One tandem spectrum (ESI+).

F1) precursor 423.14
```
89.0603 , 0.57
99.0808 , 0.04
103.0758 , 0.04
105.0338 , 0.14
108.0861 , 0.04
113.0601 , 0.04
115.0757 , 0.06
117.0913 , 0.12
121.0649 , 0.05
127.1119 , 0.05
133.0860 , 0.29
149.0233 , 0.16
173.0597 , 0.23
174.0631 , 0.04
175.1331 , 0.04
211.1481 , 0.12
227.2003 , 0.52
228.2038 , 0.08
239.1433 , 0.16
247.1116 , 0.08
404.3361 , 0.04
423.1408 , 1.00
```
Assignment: Small ions: 121.0649 C8H9O+, 117.0913 C6H13O2+, 115.0757 C6H11O2+, 113.0601 C6H9O2+, 103.0758 C5H11O2+, 99.0808 C6H11O+, 89.0603 C4H9O2+. Possible markers: 89.0603 (polyethylene glycol unit). It comes off at 24.0 min.

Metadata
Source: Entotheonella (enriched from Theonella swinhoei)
MS platform: Q Exactive
Study design: Extracts of the marine sponge Theonella swinhoei (yellow chemotype) were compared with extracts of Entotheonella-enriched cell fractions obtained by differential centrifugation. The aim was to show which sponge natural products are associated with the Entotheonella symbiont.
Preparation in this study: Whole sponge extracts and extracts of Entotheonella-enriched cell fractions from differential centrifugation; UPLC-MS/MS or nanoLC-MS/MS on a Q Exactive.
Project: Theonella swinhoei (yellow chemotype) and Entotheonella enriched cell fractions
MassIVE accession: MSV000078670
